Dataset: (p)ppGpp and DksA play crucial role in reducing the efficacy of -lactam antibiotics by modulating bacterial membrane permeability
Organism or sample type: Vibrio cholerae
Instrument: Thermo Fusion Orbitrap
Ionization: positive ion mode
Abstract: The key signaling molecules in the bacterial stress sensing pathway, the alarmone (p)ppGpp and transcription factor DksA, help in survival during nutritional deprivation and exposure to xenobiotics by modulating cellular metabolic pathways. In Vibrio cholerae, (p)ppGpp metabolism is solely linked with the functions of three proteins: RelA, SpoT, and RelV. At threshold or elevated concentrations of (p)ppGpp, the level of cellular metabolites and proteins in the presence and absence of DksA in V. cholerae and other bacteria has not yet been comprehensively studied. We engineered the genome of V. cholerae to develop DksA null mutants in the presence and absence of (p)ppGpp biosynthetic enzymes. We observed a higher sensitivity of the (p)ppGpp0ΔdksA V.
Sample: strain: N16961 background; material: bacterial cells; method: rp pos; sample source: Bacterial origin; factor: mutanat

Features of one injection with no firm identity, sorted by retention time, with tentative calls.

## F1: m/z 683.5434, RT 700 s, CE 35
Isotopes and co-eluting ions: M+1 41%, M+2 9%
strong (>30%): 353.2678 [C19H38NaO4+]
Interpretation: Probably MG 16:0, C19H38O4, as [2M+Na]+. Another ion of the same compound would help confirm this. Confidence 0.84.

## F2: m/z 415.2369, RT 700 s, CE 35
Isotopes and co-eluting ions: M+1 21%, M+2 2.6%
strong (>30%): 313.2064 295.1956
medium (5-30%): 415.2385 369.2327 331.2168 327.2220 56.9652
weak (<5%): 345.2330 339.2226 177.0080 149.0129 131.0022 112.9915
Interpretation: Precursor loses CH2O2 to 369.2327. Tentative formulas, best first: C18H41O6P2+, score 0.40.

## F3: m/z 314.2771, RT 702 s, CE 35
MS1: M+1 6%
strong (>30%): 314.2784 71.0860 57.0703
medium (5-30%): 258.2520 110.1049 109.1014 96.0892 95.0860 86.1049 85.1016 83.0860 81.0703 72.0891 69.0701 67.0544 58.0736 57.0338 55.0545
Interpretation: Composition C19H37O3+; not identified further. The selected precursor is its M+1 isotope peak. Confidence 0.94.

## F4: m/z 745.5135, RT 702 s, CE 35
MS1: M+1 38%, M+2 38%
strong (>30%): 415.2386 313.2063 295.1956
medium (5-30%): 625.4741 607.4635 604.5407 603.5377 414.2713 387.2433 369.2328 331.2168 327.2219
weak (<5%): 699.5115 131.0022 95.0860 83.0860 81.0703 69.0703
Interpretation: Tentative formulas, best first: C40H74ClN2O8+, score 0.28.

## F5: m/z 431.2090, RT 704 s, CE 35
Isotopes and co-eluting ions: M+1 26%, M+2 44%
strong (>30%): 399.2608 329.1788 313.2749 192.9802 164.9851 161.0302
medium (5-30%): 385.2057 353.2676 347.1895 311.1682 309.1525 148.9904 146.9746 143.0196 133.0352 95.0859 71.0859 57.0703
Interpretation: Precursor loses CH2O2 to 385.2057. Small ions: 95.0859 C7H11+, 71.0859 C5H11+, 57.0703 C4H9+.

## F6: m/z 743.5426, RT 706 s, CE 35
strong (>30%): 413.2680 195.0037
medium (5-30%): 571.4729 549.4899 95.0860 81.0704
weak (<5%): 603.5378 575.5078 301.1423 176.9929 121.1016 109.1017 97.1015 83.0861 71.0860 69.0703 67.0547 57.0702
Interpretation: Small ions: 95.0860 C7H11+, 81.0704 C6H9+. The spectrum may be mixed.

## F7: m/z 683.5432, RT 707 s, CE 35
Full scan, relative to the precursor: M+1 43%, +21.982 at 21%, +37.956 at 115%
strong (>30%): 353.2676 [C19H38NaO4+]
weak (<5%): 553.0698 451.1938 447.1835 435.4807 429.8067 419.4662 279.7716 131.0327 122.0348 74.9910
Interpretation: Probably MG 16:0, C19H38O4, as [2M+Na]+. Another ion of the same compound would help confirm this. Confidence 0.82.

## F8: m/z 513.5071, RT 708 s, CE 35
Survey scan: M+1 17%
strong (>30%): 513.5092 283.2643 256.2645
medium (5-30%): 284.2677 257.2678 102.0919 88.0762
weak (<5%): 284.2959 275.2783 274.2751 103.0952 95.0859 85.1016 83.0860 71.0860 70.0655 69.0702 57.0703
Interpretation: Composition C32H66NO3+; not identified further. The selected precursor is its M+1 isotope peak. Confidence 0.97.

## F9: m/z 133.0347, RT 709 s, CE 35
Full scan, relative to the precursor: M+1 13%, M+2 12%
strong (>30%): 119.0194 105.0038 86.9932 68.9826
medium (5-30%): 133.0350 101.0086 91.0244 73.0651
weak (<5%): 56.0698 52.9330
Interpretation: Likely magnesium adduct ion: MgC3H9O4+. Confidence 0.97.

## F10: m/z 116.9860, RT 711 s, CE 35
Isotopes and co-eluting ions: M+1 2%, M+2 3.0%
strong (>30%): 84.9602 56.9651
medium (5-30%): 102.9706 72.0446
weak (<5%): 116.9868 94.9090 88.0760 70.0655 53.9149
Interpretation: Reads as inorganic or metal-containing ion. Confidence 0.80.

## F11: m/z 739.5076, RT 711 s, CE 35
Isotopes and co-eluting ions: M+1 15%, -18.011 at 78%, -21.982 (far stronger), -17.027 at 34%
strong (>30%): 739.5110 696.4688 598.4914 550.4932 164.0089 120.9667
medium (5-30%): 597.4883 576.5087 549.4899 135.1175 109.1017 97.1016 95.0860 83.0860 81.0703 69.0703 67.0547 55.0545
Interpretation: Composition C39H74NNaO8P+; not identified further. The selected precursor is its M+1 isotope peak.

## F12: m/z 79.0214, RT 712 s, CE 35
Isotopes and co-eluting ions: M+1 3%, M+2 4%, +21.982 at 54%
strong (>30%): 79.0217 [precursor] 63.9981
medium (5-30%): 62.0187 61.0110 [C2H5S+ loss of H2O]
weak (<5%): 64.2123 62.9902 [CH3OS+ loss of CH4] 61.3583 61.2561 53.3164 51.2979
Interpretation: Best structure, with high confidence: Dimethyl sulfoxide, C[S+](C)[O-] (C2H6OS, [M+H]+). Confidence 0.90.
Chance of each structure for C2H6OS [M+H]+: Dimethyl sulfoxide, C[S+](C)[O-] 90%; something else 10%

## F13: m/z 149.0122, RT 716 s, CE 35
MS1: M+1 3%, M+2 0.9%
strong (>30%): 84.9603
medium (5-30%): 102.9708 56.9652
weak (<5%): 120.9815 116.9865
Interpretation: Likely calcium adduct ion: CaC3H9O4+. Confidence 0.96.

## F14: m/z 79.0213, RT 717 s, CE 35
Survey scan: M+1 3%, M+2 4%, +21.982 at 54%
strong (>30%): 79.0216 [precursor] 63.9981
medium (5-30%): 62.0187 61.0110 [C2H5S+ loss of H2O]
weak (<5%): 69.7183 64.2908 60.0807 59.7866
Interpretation: Best structure, with high confidence: Dimethyl sulfoxide, C[S+](C)[O-] (C2H6OS, [M+H]+). Confidence 0.90.
Chance of each structure for C2H6OS [M+H]+: Dimethyl sulfoxide, C[S+](C)[O-] 90%; something else 10%

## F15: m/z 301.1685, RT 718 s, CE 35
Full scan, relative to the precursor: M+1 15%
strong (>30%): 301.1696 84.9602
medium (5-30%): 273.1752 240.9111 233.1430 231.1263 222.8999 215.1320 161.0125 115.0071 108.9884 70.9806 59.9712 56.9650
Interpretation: Likely calcium adduct ion: CaC14H29O4+. Confidence 0.53.

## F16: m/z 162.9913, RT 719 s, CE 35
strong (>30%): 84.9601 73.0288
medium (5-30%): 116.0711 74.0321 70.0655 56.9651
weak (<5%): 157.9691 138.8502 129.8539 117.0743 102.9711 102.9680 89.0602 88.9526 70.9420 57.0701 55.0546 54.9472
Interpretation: Not annotated. The spectrum may be mixed.

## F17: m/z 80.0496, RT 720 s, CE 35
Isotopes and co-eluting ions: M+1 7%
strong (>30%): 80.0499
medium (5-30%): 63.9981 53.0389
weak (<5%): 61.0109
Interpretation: Ion formula probably C5H6N+.

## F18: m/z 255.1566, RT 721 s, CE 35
strong (>30%): 255.1575 [precursor]
medium (5-30%): 213.1103 [C9H18NaO4+ loss of C3H6] 95.0859 [C7H11+ loss of C5H13NaO4] 84.9599 83.0857 [C6H11+ loss of C6H13NaO4] 81.0701 [C6H9+ loss of C6H15NaO4] 69.0701 [C5H9+ loss of C7H15NaO4] 57.0700 [C4H9+ loss of C8H15NaO4] 55.0545 [C4H7+]
weak (<5%): 241.0759 225.0442 135.1169 [C10H15+ loss of C2H9NaO4] 130.1593 121.1017 [C9H13+ loss of C3H11NaO4] 109.1016 [C8H13+ loss of C4H11NaO4] 107.0861 [C8H11+ loss of C4H13NaO4] 93.0702 [C7H9+ loss of C5H15NaO4] 85.1014 [C6H13+ loss of C6H11NaO4]
Interpretation: Composition C12H24NaO4+; not identified further. Another ion of the same compound would help confirm this. Confidence 0.96. The spectrum may be mixed.

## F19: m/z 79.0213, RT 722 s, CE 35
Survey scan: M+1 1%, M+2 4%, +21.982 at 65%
strong (>30%): 79.0216 [precursor] 63.9981
medium (5-30%): 62.9901 [CH3OS+ loss of CH4] 62.0187 61.0110 [C2H5S+ loss of H2O]
weak (<5%): 70.7147
Interpretation: Best structure, with high confidence: Dimethyl sulfoxide, C[S+](C)[O-] (C2H6OS, [M+H]+). Confidence 0.90.
Chance of each structure for C2H6OS [M+H]+: Dimethyl sulfoxide, C[S+](C)[O-] 90%; something else 10%

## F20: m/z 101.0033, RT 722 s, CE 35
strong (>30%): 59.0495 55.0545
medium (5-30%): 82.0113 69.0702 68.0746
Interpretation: Composition C2H6NaOS+; not identified further. Another ion of the same compound would help confirm this. Some main peaks are unassigned, so the spectrum may be mixed. The spectrum may be mixed.

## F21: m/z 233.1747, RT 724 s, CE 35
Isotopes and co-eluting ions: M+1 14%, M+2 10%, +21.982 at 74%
strong (>30%): 59.0495 [C3H7O+ loss of C9H18O3] 57.0339 [C3H5O+ loss of C9H20O3]
medium (5-30%): 172.9525 154.9419 141.0662 80.9482
weak (<5%): 219.0286 165.8716 112.1371 103.0267 91.0004 85.0892 84.9601 76.9888 73.9285 72.0447 69.0701 [C5H9+ loss of C7H16O4]
Interpretation: Composition C12H25O4+; not identified further. A better scan would help confirm this. Confidence 0.97.
Chance of each structure: C=CCOCC(C)OCC(C)OCC(C)O as [M+H]+ 13%; Tetrapropylene glycol, CC(O)COC(C)COC(C)COC(C)CO as [M+H-H2O]+ 4%; something else 83%

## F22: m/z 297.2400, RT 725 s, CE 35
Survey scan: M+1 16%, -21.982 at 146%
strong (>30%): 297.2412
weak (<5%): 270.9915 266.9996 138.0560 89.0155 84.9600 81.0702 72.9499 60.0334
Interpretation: Composition C16H34NaO3+; not identified further. Another ion of the same compound would help confirm this.

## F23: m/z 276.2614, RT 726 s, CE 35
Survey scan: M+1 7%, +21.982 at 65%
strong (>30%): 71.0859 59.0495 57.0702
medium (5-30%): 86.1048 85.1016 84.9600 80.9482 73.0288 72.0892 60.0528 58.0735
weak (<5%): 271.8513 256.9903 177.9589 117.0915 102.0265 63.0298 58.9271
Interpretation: Ion C16H35O3+, likely [M+H]+ of C16H34O3; structure open. The selected precursor is its M+1 isotope peak. Confidence 0.92.

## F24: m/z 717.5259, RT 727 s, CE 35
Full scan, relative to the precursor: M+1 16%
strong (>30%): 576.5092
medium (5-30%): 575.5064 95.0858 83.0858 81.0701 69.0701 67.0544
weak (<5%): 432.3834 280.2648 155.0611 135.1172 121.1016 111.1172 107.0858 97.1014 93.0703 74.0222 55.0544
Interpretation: Composition C39H75NO8P+; not identified further. The selected precursor is its M+1 isotope peak.

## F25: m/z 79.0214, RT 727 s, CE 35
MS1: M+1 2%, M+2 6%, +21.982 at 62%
strong (>30%): 79.0217 [precursor] 63.9981
medium (5-30%): 62.0187 61.0110 [C2H5S+ loss of H2O]
weak (<5%): 62.9903 [CH3OS+ loss of CH4] 60.8237 60.6671 54.4545
Interpretation: Best structure, with high confidence: Dimethyl sulfoxide, C[S+](C)[O-] (C2H6OS, [M+H]+). Confidence 0.90.
Chance of each structure for C2H6OS [M+H]+: Dimethyl sulfoxide, C[S+](C)[O-] 90%; something else 10%
